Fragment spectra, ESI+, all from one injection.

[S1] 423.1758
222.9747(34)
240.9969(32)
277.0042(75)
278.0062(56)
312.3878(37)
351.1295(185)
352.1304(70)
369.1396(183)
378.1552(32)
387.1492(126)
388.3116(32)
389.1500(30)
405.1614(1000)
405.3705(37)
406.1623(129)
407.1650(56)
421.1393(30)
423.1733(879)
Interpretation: Candidate ion formulas, none certain: C21H26ClF2N4O+ (62% of fragment height). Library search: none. Observed at 5.8 min.

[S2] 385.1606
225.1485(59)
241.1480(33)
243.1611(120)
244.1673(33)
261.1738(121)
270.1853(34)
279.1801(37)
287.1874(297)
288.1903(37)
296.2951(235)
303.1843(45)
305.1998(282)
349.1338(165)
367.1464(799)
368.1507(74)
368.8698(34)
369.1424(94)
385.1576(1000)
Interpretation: Candidate ion formulas, none certain: C21H25N2O3S+ (76% of fragment height). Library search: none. Observed at 5.8 min.

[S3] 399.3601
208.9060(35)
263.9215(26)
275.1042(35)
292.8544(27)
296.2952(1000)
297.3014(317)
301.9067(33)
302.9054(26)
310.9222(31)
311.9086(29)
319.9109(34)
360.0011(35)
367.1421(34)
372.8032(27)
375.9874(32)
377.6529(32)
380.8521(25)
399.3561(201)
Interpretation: Likely pendecamaine, CCCCCCCCCCCCCCCC(=O)NCCC[N+](C)(C)CC(=O)[O-] or a close isomer (C23H46N2O3, [M+H]+). A better scan would help confirm this. Estimated probability 0.76. Observed at 5.8 min.
Ranked candidates for C23H46N2O3 [M+H]+: 76% pendecamaine, CCCCCCCCCCCCCCCC(=O)NCCC[N+](C)(C)CC(=O)[O-]; 24% none of these

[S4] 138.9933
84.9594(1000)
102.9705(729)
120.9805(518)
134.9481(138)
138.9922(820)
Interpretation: Likely calcium adduct ion: CaCH7O5+. Estimated probability 0.79. Observed at 5.9 min.

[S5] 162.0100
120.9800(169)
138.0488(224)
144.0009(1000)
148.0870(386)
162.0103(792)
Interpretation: Likely inorganic or metal-containing ion. A better scan would help confirm this. Estimated probability 0.65. Observed at 5.9 min.

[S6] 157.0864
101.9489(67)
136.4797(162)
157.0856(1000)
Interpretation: Likely inorganic or metal-containing ion. A better scan would help confirm this. Estimated probability 0.72. Observed at 5.9 min.

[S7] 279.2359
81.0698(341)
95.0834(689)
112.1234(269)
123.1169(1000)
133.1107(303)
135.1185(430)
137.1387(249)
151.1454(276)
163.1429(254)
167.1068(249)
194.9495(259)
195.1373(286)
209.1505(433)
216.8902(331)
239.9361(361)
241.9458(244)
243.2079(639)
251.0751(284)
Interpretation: Low-mass fragments fit 163.1429 C7H19N2O2+, 135.1185 C10H15+. No confident formula. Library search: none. Observed at 5.9 min.

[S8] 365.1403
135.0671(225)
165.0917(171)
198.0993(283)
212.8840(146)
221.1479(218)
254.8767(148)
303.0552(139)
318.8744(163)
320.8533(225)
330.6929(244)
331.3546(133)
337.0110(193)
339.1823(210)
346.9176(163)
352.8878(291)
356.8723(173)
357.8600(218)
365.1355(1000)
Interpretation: Best ion formula, uncertain: C20H22NaO5+. This ion alone may not settle the call. Much of the strong signal is not assigned to this ion. Observed at 5.9 min.

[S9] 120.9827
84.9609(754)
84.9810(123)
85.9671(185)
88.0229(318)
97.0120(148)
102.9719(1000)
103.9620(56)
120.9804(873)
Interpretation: Likely inorganic or metal-containing ion. A better scan would help confirm this. Estimated probability 0.76. Observed at 5.9 min.

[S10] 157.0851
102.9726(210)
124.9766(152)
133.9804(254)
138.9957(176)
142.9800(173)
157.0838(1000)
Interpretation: Likely inorganic or metal-containing ion. Estimated probability 0.80. Observed at 6.0 min.

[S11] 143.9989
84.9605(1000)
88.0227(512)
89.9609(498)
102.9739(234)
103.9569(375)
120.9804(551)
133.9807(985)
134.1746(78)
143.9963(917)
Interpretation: Likely inorganic or metal-containing ion. A better scan would help confirm this. Estimated probability 0.73. Observed at 6.0 min.

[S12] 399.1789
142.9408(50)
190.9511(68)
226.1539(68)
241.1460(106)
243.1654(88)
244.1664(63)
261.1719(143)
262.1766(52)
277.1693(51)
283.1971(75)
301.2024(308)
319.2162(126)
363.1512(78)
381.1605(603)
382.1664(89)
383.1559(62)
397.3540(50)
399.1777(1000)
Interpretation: Best ion formula, uncertain: C21H28NaO6+. Observed at 6.0 min.

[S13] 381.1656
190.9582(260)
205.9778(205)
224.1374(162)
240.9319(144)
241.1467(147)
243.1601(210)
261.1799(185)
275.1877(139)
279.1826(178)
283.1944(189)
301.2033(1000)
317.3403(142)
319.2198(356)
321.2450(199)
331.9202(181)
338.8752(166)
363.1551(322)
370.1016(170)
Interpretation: Losses from the precursor: H2O to 363.1551. No confident formula. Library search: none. Observed at 6.0 min.

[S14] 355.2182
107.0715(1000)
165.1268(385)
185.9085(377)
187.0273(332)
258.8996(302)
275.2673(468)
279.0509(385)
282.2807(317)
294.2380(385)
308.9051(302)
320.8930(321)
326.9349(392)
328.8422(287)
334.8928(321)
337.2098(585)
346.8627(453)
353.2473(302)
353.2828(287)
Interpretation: Losses from the precursor: H2O to 337.2098. Best ion formula, uncertain: C16H35O6S+. A better scan would help confirm this. Much of the strong signal is not assigned to this ion. Observed at 6.0 min.

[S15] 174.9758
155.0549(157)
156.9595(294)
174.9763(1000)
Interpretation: Likely inorganic or metal-containing ion. A better scan would help confirm this. Estimated probability 0.78. Observed at 6.0 min.

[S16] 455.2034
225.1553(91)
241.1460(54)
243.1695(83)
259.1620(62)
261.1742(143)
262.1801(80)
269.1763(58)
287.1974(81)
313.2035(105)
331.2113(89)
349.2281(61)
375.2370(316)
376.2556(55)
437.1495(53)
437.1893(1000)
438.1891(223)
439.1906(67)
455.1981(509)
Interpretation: Losses from the precursor: H2O to 437.1893, HPO3 to 375.2370. No confident formula. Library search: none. Observed at 6.1 min.

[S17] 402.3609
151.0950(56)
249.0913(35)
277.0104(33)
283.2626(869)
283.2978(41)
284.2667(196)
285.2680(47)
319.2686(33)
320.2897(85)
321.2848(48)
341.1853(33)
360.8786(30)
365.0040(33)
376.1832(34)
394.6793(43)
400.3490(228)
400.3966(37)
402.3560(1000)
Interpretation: [M]+ of C23H48NO4; a weak lead is 2-hexadecanoyloxyethyl-bis(2-hydroxyethyl)-methylazanium, CCCCCCCCCCCCCCCC(=O)OCC[N+](C)(CCO)CCO or something close to it. A better scan would help confirm this. Estimated probability 0.64. Observed at 6.1 min.
Ranked candidates: 64% 2-hexadecanoyloxyethyl-bis(2-hydroxyethyl)-methylazanium, CCCCCCCCCCCCCCCC(=O)OCC[N+](C)(CCO)CCO as [M]+; 3% 2-[2-[2-(methylamino)ethoxy]ethoxy]ethyl hexadecanoate, CCCCCCCCCCCCCCCC(=O)OCCOCCOCCNC as [M+H]+; 33% none of these

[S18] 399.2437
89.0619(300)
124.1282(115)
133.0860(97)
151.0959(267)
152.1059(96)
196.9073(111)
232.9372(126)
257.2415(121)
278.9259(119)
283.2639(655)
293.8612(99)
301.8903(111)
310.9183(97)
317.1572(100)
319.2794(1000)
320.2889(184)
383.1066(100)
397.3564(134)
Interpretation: Best ion formula, uncertain: C18H39O7S+. A better scan would help confirm this. Much of the strong signal is not assigned to this ion. Observed at 6.1 min.

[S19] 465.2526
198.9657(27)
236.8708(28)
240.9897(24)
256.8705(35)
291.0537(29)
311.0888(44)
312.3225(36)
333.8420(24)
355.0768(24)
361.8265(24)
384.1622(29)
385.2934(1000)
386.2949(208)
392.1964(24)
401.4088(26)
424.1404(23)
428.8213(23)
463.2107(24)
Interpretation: [M+Na]+ of C20H42O8S; a weak lead is CCCCCCCCCCCCOCCOCCOCCOCCOS(=O)(=O)O or something close to it. A better scan would help confirm this. Estimated probability 0.56. Observed at 6.2 min.
Ranked candidates for C20H42O8S [M+Na]+: 56% CCCCCCCCCCCCOCCOCCOCCOCCOS(=O)(=O)O; 44% none of these

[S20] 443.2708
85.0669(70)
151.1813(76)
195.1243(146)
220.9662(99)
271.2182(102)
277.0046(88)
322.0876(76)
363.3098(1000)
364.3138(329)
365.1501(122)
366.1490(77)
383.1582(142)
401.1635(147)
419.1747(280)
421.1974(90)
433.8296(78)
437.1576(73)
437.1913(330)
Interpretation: Best ion formula, uncertain: C20H43O8S+. A better scan would help confirm this. Observed at 6.2 min.

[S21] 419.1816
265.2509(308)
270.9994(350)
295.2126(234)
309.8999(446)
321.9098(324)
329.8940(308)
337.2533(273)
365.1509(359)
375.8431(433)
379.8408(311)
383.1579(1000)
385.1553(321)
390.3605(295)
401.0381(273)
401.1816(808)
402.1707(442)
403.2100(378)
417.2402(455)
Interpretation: Losses from the precursor: 2 H2O to 383.1579, 3 H2O to 365.1509. No confident formula. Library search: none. Observed at 6.2 min.

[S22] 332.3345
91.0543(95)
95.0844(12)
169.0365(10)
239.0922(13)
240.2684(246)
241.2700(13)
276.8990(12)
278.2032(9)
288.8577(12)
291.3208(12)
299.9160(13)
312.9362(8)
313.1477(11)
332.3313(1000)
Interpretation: [M]+ of C23H42N; a weak lead is Benzyl-dimethyl-tetradecylammonium, CCCCCCCCCCCCCC[N+](C)(C)Cc1ccccc1 or something close to it. A better scan would help confirm this. Estimated probability 0.54. Observed at 6.2 min.
Ranked candidates: 54% Benzyl-dimethyl-tetradecylammonium, CCCCCCCCCCCCCC[N+](C)(C)Cc1ccccc1 as [M]+; 4% N-benzylhexadecan-1-amine, CCCCCCCCCCCCCCCCNCc1ccccc1 as [M+H]+; 3% Piptamine(antibiotic), CCCCCCCCCCCCCCCN(C)Cc1ccccc1 as [M+H]+; 39% none of these

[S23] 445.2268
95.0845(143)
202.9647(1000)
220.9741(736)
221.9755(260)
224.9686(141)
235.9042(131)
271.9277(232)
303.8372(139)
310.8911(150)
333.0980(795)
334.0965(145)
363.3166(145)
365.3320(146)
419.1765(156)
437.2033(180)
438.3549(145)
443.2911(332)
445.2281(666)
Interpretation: Best ion formula, uncertain: C20H38NaO7S+. This ion alone may not settle the call. Observed at 6.2 min.

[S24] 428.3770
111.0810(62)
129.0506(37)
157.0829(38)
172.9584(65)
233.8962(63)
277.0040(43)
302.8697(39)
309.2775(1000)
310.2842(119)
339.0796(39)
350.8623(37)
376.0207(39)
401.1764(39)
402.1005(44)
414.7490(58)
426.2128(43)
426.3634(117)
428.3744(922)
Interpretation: Composition C25H50NO4+; not identified further. A better scan would help confirm this. Estimated probability 0.96. Observed at 6.3 min.

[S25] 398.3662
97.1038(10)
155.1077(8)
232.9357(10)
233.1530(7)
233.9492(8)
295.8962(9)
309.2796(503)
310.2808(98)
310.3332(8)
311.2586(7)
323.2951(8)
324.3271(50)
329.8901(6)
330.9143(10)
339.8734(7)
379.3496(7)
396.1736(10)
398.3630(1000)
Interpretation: Best ion formula, uncertain: C24H48NO3+. A better scan would help confirm this. Estimated probability 0.78. Observed at 6.3 min.

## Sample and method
Organism: Homo sapiens
MS platform: maXis
This injection: clinical group: healthy; method: C18 reverse phase, ESI positive, maXis; extract: ethanol-water 1:1; material: facial skin swab
Data set: Shiseido skin samples
Tags: skin, beauty products
